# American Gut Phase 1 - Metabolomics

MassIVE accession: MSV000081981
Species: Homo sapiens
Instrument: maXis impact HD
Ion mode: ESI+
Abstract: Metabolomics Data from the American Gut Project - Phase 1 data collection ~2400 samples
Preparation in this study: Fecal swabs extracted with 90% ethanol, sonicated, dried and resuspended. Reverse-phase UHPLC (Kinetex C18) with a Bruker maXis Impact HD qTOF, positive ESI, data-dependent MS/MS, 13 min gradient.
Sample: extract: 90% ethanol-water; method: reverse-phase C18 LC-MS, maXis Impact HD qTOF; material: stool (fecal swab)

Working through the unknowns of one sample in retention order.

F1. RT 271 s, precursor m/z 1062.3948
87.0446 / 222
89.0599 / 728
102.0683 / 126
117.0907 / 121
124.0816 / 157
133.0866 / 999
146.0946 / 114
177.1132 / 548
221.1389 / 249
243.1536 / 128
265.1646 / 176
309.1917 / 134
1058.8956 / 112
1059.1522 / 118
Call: Low-mass fragments fit 89.0599 C4H9O2+, 87.0446 C4H7O2+. Commonly read as 89.0599 (polyethylene glycol unit), though other structures fit.

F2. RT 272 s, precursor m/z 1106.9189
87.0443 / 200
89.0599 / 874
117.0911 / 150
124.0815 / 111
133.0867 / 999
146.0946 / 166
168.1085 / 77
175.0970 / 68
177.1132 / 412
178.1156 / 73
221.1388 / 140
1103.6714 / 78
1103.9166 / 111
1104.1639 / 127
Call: Low-mass fragments fit 89.0599 C4H9O2+, 87.0443 C4H7O2+. Commonly read as 89.0599 (polyethylene glycol unit), though other structures fit.

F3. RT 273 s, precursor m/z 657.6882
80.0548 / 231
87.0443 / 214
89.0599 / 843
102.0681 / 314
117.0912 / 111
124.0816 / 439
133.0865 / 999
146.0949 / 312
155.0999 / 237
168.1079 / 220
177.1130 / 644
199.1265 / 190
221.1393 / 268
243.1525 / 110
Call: Low-mass fragments fit 117.0912 C6H13O2+, 89.0599 C4H9O2+, 87.0443 C4H7O2+. Commonly read as 89.0599 (polyethylene glycol unit), though other structures fit.

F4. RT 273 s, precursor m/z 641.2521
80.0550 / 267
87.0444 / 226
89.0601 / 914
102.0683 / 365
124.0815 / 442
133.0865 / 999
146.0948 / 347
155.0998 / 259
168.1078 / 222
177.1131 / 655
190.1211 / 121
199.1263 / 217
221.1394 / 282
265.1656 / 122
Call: Low-mass fragments fit 89.0601 C4H9O2+, 87.0444 C4H7O2+. Commonly read as 89.0601 (polyethylene glycol unit), though other structures fit.

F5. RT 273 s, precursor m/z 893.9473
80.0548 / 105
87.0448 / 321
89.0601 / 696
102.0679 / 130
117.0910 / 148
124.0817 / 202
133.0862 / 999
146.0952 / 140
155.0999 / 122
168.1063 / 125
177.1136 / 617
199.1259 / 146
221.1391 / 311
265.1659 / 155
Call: Low-mass fragments fit 89.0601 C4H9O2+, 87.0448 C4H7O2+. Commonly read as 89.0601 (polyethylene glycol unit), though other structures fit.

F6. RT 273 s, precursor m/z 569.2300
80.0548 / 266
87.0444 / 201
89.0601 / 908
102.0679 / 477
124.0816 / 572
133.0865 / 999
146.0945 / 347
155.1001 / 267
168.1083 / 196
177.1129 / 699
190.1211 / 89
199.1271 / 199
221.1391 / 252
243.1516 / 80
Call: Low-mass fragments fit 89.0601 C4H9O2+, 87.0444 C4H7O2+. Commonly read as 89.0601 (polyethylene glycol unit), though other structures fit.

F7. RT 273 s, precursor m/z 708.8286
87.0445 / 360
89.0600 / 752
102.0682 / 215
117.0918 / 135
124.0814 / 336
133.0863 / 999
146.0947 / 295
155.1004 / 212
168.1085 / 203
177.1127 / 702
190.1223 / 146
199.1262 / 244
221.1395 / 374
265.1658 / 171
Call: Low-mass fragments fit 117.0918 C6H13O2+, 89.0600 C4H9O2+, 87.0445 C4H7O2+. Commonly read as 89.0600 (polyethylene glycol unit), though other structures fit.

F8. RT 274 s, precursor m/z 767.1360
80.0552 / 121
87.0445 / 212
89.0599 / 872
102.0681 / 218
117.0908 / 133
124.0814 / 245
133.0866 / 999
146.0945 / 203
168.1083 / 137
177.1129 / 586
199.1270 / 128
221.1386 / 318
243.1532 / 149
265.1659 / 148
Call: Low-mass fragments fit 89.0599 C4H9O2+, 87.0445 C4H7O2+. Commonly read as 89.0599 (polyethylene glycol unit), though other structures fit.

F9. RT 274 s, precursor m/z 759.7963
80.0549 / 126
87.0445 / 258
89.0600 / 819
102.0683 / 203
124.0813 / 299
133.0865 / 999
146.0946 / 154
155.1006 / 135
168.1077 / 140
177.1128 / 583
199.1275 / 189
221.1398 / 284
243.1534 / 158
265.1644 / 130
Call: Low-mass fragments fit 89.0600 C4H9O2+, 87.0445 C4H7O2+. Commonly read as 89.0600 (polyethylene glycol unit), though other structures fit.

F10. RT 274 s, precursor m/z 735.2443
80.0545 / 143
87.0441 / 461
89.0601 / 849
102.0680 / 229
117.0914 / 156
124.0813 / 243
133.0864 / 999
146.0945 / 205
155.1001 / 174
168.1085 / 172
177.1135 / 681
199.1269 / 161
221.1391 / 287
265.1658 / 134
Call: Low-mass fragments fit 117.0914 C6H13O2+, 89.0601 C4H9O2+, 87.0441 C4H7O2+. Commonly read as 89.0601 (polyethylene glycol unit), though other structures fit.

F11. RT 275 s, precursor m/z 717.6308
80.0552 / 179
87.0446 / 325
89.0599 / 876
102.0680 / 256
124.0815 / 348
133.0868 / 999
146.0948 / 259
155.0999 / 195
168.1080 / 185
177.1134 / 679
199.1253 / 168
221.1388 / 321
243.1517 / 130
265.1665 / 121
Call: Low-mass fragments fit 89.0599 C4H9O2+, 87.0446 C4H7O2+. Commonly read as 89.0599 (polyethylene glycol unit), though other structures fit.

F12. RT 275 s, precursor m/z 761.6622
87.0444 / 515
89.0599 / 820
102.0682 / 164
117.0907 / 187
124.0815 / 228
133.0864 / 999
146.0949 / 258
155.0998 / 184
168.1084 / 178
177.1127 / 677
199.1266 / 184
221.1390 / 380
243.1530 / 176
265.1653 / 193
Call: Low-mass fragments fit 89.0599 C4H9O2+, 87.0444 C4H7O2+. Commonly read as 89.0599 (polyethylene glycol unit), though other structures fit.

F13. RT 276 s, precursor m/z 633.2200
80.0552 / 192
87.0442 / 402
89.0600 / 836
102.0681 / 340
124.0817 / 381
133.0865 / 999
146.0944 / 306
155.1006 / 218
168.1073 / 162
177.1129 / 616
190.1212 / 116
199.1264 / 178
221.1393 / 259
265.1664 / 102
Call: Low-mass fragments fit 89.0600 C4H9O2+, 87.0442 C4H7O2+. Commonly read as 89.0600 (polyethylene glycol unit), though other structures fit.

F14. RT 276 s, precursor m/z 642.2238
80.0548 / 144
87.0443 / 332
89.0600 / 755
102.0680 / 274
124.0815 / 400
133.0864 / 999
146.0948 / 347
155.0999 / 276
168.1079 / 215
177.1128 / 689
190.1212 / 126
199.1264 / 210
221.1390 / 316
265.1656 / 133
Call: Low-mass fragments fit 89.0600 C4H9O2+, 87.0443 C4H7O2+. Commonly read as 89.0600 (polyethylene glycol unit), though other structures fit.

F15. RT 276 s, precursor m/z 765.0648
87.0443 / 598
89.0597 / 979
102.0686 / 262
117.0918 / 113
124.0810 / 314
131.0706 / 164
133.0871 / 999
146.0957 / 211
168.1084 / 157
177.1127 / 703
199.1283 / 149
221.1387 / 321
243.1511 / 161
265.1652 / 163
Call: Low-mass fragments fit 131.0706 C6H11O3+, 117.0918 C6H13O2+, 89.0597 C4H9O2+, 87.0443 C4H7O2+. Commonly read as 89.0597 (polyethylene glycol unit), though other structures fit.

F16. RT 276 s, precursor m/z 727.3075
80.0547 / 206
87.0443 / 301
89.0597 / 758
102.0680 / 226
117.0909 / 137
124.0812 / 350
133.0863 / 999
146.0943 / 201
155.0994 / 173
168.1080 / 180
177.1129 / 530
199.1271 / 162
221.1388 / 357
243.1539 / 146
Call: Low-mass fragments fit 89.0597 C4H9O2+, 87.0443 C4H7O2+. Commonly read as 89.0597 (polyethylene glycol unit), though other structures fit.

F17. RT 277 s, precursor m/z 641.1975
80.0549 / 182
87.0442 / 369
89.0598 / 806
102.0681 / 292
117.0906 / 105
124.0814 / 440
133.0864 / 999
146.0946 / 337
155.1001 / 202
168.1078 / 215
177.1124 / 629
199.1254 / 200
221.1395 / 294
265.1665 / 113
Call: Low-mass fragments fit 89.0598 C4H9O2+, 87.0442 C4H7O2+. Commonly read as 89.0598 (polyethylene glycol unit), though other structures fit.

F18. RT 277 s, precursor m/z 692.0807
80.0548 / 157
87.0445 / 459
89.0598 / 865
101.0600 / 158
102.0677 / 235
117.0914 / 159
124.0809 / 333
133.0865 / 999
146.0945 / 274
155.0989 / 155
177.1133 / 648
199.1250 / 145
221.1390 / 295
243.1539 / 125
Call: Low-mass fragments fit 117.0914 C6H13O2+, 101.0600 C5H9O2+, 89.0598 C4H9O2+, 87.0445 C4H7O2+. Commonly read as 89.0598 (polyethylene glycol unit), though other structures fit.

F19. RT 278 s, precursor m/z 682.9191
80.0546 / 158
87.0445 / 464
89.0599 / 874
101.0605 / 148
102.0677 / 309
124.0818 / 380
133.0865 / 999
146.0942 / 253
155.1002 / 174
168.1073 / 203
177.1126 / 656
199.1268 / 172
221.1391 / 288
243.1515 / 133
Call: Low-mass fragments fit 101.0605 C5H9O2+, 89.0599 C4H9O2+, 87.0445 C4H7O2+. Commonly read as 89.0599 (polyethylene glycol unit), though other structures fit.

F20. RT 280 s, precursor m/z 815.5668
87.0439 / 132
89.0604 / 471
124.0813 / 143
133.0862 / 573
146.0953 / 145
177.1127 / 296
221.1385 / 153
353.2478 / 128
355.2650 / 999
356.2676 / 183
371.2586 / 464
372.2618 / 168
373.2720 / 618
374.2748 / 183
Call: Low-mass fragments fit 89.0604 C4H9O2+, 87.0439 C4H7O2+. Commonly read as 89.0604 (polyethylene glycol unit), though other structures fit.

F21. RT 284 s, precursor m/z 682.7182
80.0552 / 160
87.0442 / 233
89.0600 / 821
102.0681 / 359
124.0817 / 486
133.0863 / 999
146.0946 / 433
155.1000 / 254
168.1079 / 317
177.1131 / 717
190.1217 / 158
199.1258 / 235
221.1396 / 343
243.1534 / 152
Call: Low-mass fragments fit 89.0600 C4H9O2+, 87.0442 C4H7O2+. Commonly read as 89.0600 (polyethylene glycol unit), though other structures fit.

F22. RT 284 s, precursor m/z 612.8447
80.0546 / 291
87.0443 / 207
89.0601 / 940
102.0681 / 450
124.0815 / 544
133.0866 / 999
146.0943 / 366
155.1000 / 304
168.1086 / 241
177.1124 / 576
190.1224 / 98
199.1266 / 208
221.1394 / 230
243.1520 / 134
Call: Low-mass fragments fit 89.0601 C4H9O2+, 87.0443 C4H7O2+. Commonly read as 89.0601 (polyethylene glycol unit), though other structures fit.

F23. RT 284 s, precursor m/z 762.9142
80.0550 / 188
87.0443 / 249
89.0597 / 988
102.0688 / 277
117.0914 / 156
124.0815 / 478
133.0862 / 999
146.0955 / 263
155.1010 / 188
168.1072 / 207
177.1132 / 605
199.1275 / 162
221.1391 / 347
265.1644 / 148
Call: Low-mass fragments fit 117.0914 C6H13O2+, 89.0597 C4H9O2+, 87.0443 C4H7O2+. Commonly read as 89.0597 (polyethylene glycol unit), though other structures fit.

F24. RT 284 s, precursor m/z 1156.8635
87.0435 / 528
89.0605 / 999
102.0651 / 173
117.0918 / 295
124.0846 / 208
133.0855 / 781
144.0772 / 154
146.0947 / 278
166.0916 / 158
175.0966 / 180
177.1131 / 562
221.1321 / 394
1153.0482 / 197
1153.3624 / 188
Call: Low-mass fragments fit 144.0772 C5H10N3O2+, 117.0918 C6H13O2+, 89.0605 C4H9O2+. Commonly read as 89.0605 (polyethylene glycol unit), though other structures fit.

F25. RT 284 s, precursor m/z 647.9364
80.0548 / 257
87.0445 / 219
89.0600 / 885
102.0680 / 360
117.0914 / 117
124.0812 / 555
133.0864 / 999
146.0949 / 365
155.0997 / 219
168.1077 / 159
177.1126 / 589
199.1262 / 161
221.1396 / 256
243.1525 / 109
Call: Low-mass fragments fit 117.0914 C6H13O2+, 89.0600 C4H9O2+, 87.0445 C4H7O2+. Commonly read as 89.0600 (polyethylene glycol unit), though other structures fit.

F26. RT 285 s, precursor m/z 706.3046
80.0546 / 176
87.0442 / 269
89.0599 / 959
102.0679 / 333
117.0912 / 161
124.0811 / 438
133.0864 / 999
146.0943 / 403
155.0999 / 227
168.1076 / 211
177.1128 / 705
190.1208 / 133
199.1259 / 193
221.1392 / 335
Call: Low-mass fragments fit 117.0912 C6H13O2+, 89.0599 C4H9O2+, 87.0442 C4H7O2+. Commonly read as 89.0599 (polyethylene glycol unit), though other structures fit.

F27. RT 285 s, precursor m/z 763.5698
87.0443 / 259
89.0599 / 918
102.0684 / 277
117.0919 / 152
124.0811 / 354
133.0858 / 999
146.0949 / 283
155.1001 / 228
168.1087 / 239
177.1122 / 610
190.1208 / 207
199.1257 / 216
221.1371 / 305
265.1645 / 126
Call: Low-mass fragments fit 117.0919 C6H13O2+, 89.0599 C4H9O2+, 87.0443 C4H7O2+. Commonly read as 89.0599 (polyethylene glycol unit), though other structures fit.

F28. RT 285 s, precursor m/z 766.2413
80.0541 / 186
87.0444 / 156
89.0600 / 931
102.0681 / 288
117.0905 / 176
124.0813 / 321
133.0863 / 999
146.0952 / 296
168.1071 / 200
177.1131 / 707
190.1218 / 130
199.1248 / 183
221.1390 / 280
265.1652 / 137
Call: Low-mass fragments fit 89.0600 C4H9O2+, 87.0444 C4H7O2+. Commonly read as 89.0600 (polyethylene glycol unit), though other structures fit.

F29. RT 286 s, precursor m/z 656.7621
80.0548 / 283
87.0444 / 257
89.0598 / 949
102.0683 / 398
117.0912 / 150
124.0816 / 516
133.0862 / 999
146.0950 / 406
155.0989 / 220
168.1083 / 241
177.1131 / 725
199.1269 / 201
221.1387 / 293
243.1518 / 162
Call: Low-mass fragments fit 117.0912 C6H13O2+, 89.0598 C4H9O2+, 87.0444 C4H7O2+. Commonly read as 89.0598 (polyethylene glycol unit), though other structures fit.
